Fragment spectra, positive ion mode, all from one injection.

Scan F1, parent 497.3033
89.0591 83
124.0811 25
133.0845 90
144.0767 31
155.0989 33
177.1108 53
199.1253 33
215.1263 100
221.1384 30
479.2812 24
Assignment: Fragments with one fitting formula: 89.0591 C4H9O2+. Commonly read as 89.0591 (polyethylene glycol unit), though other structures fit. No confident formula. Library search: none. Retention 3.8 min.

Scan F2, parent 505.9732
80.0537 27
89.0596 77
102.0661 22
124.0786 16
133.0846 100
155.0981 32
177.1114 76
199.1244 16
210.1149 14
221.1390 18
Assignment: Fragments with one fitting formula: 89.0596 C4H9O2+. Commonly read as 89.0596 (polyethylene glycol unit), though other structures fit. No confident formula. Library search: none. Retention 3.8 min.

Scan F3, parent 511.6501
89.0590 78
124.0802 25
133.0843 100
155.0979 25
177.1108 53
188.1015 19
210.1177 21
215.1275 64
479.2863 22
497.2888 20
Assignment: Fragments with one fitting formula: 89.0590 C4H9O2+. Commonly read as 89.0590 (polyethylene glycol unit), though other structures fit. No confident formula. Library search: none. Retention 3.8 min.

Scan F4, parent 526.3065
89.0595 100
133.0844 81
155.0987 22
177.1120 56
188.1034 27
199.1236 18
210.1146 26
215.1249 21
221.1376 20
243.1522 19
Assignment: Fragments with one fitting formula: 89.0595 C4H9O2+. Commonly read as 89.0595 (polyethylene glycol unit), though other structures fit. No confident formula. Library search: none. Retention 3.8 min.

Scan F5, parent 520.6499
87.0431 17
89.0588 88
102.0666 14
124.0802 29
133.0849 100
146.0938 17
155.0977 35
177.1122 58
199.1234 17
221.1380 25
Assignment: Fragments with one fitting formula: 89.0588 C4H9O2+, 87.0431 C4H7O2+. Commonly read as 89.0588 (polyethylene glycol unit), though other structures fit. No confident formula. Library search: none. Retention 3.8 min.

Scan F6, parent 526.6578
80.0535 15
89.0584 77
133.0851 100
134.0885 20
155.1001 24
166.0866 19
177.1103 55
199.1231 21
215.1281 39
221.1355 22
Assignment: No confident formula. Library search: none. Retention 3.8 min.

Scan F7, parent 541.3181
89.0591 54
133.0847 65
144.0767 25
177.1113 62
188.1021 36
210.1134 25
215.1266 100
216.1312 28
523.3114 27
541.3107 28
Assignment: Ion formula probably C25H49O12+. Retention 3.8 min.
Chance of each structure for C25H48O12 [M+H]+: O=C(O)CCCCCCCC(=O)OCCOCCOCCOCCOCCOCCOCCOCCO (in silico) 0.17 | something else 0.83
Peaks: 523.3114 = C25H47O11+ (loss of H2O) | 215.1266 = C11H19O4+ | 133.0847 = C6H13O3+ | 89.0591 = C4H9O2+

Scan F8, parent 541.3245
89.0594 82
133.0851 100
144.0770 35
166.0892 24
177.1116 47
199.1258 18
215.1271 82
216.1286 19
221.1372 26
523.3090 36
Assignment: Likely formula C25H48O12 ([M+H]+, ion C25H49O12+). A better scan would help confirm this. Retention 3.8 min.
Chance of each structure for C25H48O12 [M+H]+: O=C(O)CCCCCCCC(=O)OCCOCCOCCOCCOCCOCCOCCOCCO (in silico) 0.14 | something else 0.86
Peaks: 523.3090 = C25H47O11+ (loss of H2O) | 221.1372 = C10H21O5+ | 215.1271 = C11H19O4+ | 133.0851 = C6H13O3+ | 89.0594 = C4H9O2+

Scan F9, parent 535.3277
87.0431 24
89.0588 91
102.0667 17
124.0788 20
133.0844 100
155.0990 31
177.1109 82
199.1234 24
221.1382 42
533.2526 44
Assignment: Ion formula probably C30H47O8+. A better scan would help confirm this. Retention 3.8 min.
Peaks: 87.0431 = C4H7O2+

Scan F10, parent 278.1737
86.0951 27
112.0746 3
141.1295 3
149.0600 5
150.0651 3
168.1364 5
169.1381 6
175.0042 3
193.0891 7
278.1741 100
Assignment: Ion formula probably C16H24NO3+. Retention 3.8 min.

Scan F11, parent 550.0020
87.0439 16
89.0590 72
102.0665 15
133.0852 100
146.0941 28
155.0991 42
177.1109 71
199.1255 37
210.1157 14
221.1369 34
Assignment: Fragments with one fitting formula: 89.0590 C4H9O2+, 87.0439 C4H7O2+. Commonly read as 89.0590 (polyethylene glycol unit), though other structures fit. No confident formula. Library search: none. Retention 3.8 min.

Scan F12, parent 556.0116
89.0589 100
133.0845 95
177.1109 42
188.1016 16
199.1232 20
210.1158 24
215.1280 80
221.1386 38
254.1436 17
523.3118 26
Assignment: Fragments with one fitting formula: 89.0589 C4H9O2+. Commonly read as 89.0589 (polyethylene glycol unit), though other structures fit. No confident formula. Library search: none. Retention 3.8 min.

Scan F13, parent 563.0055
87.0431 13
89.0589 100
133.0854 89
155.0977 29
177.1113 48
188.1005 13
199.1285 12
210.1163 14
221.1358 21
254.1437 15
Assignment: Fragments with one fitting formula: 89.0589 C4H9O2+, 87.0431 C4H7O2+. Commonly read as 89.0589 (polyethylene glycol unit), though other structures fit. No confident formula. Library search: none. Retention 3.8 min.

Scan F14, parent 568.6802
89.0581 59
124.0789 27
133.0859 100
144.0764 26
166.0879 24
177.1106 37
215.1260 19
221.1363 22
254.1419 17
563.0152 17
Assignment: Fragments with one fitting formula: 133.0859 C6H13O3+. Commonly read as 133.0859 (polyethylene glycol unit), though other structures fit. No confident formula. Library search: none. Retention 3.8 min.

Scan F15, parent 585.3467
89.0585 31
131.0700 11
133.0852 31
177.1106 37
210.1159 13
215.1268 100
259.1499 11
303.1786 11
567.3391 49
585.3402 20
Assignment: Likely formula C27H52O13 ([M+H]+, ion C27H53O13+). Retention 3.8 min.
Chance of each structure for C27H52O13 [M+H]+: O=C(O)CCCCCCCC(=O)OCCOCCOCCOCCOCCOCCOCCOCCOCCO (in silico) 0.10 | C#CCOCCOCCOCCOCCOCCOCCOCCOCCOCCOCCOCCOCCO 0.06 | something else 0.84
Peaks: 585.3402 = C27H53O13+ precursor | 567.3391 = C27H51O12+ (loss of H2O) | 303.1786 = C15H27O6+ | 215.1268 = C11H19O4+ | 133.0852 = C6H13O3+ | 131.0700 = C6H11O3+ | 89.0585 = C4H9O2+

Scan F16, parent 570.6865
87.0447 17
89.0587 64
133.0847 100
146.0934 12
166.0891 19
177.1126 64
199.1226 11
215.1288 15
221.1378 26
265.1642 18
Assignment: Fragments with one fitting formula: 89.0587 C4H9O2+, 87.0447 C4H7O2+. Commonly read as 89.0587 (polyethylene glycol unit), though other structures fit. No confident formula. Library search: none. Retention 3.9 min.

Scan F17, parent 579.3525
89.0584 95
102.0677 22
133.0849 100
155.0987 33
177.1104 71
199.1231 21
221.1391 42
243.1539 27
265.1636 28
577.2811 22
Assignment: Ion formula probably C32H51O9+. A better scan would help confirm this. Retention 3.9 min.

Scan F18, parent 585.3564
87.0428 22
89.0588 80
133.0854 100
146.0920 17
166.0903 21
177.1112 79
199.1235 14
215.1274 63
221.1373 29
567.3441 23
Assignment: Precursor loses H2O to 567.3441. Fragments with one fitting formula: 89.0588 C4H9O2+. Commonly read as 89.0588 (polyethylene glycol unit), though other structures fit. No confident formula. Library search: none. Retention 3.9 min.

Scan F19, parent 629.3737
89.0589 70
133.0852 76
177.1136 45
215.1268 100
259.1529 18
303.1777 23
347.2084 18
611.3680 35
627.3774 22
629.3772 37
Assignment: Ion formula probably C29H57O14+. A better scan would help confirm this. Retention 3.9 min.

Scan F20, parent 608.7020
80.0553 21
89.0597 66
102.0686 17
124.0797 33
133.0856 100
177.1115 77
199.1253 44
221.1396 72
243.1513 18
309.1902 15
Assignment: Fragments with one fitting formula: 89.0597 C4H9O2+. Commonly read as 89.0597 (polyethylene glycol unit), though other structures fit. No confident formula. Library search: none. Retention 3.9 min.

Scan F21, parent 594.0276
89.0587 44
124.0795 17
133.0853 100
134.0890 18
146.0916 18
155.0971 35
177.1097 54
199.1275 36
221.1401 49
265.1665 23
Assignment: Fragments with one fitting formula: 146.0916 C5H12N3O2+, 89.0587 C4H9O2+. Commonly read as 89.0587 (polyethylene glycol unit), though other structures fit. No confident formula. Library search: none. Retention 3.9 min.

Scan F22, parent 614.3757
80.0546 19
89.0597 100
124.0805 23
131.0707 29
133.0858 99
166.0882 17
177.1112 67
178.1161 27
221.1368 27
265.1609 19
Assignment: Ion formula probably C28H56NO13+. A better scan would help confirm this. Retention 3.9 min.
Peaks: 221.1368 = C10H21O5+ | 133.0858 = C6H13O3+ | 131.0707 = C6H11O3+ | 89.0597 = C4H9O2+

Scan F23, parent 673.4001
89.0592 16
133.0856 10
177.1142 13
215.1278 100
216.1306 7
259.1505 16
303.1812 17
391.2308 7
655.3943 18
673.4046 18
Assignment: Ion formula probably C31H61O15+. A better scan would help confirm this. Retention 3.9 min.
Peaks: 673.4046 = C31H61O15+ precursor | 391.2308 = C19H35O8+ | 303.1812 = C15H27O6+ | 215.1278 = C11H19O4+ | 133.0856 = C6H13O3+ | 89.0592 = C4H9O2+

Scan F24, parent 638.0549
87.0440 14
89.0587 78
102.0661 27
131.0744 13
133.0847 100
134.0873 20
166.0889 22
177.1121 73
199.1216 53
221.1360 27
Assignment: Fragments with one fitting formula: 89.0587 C4H9O2+, 87.0440 C4H7O2+. Commonly read as 89.0587 (polyethylene glycol unit), though other structures fit. No confident formula. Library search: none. Retention 4.0 min.

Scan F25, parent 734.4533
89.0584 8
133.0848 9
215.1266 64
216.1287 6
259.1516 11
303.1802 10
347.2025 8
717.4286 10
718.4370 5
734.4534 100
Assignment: Likely formula C33H64O16 ([M+NH4]+, ion C33H68NO16+). Retention 4.0 min.
Peaks: 734.4534 = C33H68NO16+ precursor | 717.4286 = C33H65O16+ (loss of NH3) | 303.1802 = C15H27O6+ | 215.1266 = C11H19O4+ | 133.0848 = C6H13O3+

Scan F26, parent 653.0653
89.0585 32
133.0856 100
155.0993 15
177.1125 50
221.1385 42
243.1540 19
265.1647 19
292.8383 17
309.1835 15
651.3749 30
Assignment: Fragments with one fitting formula: 89.0585 C4H9O2+. Commonly read as 89.0585 (polyethylene glycol unit), though other structures fit. No confident formula. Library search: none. Retention 4.0 min.

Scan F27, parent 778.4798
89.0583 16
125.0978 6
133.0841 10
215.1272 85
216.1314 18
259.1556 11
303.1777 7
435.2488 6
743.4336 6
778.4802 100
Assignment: Likely formula C35H68O17 ([M+NH4]+, ion C35H72NO17+). A better scan would help confirm this. Retention 4.0 min.
Chance of each structure for C35H68O17 [M+NH4]+: O=C(O)CCCCCCCC(=O)OCCOCCOCCOCCOCCOCCOCCOCCOCCOCCOCCOCCOCCO (in silico) 0.18 | something else 0.82
Peaks: 778.4802 = C35H72NO17+ precursor | 303.1777 = C15H27O6+ | 259.1556 = C16H21NO2+• | 215.1272 = C11H19O4+

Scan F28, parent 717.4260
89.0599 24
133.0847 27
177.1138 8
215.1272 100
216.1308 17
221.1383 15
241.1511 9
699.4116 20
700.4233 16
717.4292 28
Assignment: Likely formula C33H64O16 ([M+H]+, ion C33H65O16+). A better scan would help confirm this. Retention 4.0 min.
Chance of each structure for C33H64O16 [M+H]+: O=C(O)CCCCCCCC(=O)OCCOCCOCCOCCOCCOCCOCCOCCOCCOCCOCCOCCO (in silico) 0.07 | O=C(CCCCCCCC(=O)OCCOCCOCCOCCOCCOCCO)OCCOCCOCCOCCOCCOCCO (in silico) 0.03 | something else 0.90
Peaks: 717.4292 = C33H65O16+ precursor | 699.4116 = C33H63O15+ (loss of H2O) | 221.1383 = C10H21O5+ | 215.1272 = C11H19O4+ | 133.0847 = C6H13O3+ | 89.0599 = C4H9O2+

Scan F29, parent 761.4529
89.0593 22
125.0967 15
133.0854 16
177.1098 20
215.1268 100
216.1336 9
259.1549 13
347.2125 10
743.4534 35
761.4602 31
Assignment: Likely formula C35H68O17 ([M+H]+, ion C35H69O17+). A better scan would help confirm this. Retention 4.0 min.
Chance of each structure for C35H68O17 [M+H]+: O=C(O)CCCCCCCC(=O)OCCOCCOCCOCCOCCOCCOCCOCCOCCOCCOCCOCCOCCO (in silico) 0.15 | something else 0.85
Peaks: 761.4602 = C35H69O17+ precursor | 259.1549 = C13H23O5+ | 215.1268 = C11H19O4+ | 133.0854 = C6H13O3+ | 125.0967 = C8H13O+ | 89.0593 = C4H9O2+

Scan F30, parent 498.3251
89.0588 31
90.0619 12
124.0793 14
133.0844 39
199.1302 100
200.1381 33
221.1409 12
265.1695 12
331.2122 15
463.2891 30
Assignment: Ion formula probably C23H48NO10+. A better scan would help confirm this. Some main peaks are unassigned, so the spectrum may be mixed. Retention 4.0 min.

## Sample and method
Organism: Homo sapiens
MS platform: maXis
Preparation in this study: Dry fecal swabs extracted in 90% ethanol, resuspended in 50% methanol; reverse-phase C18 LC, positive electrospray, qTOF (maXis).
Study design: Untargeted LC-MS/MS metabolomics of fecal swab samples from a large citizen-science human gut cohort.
Material: feces
Extract: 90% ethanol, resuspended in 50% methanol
Dataset: AmericanGut3K dataset
Keywords: Fecal
Repository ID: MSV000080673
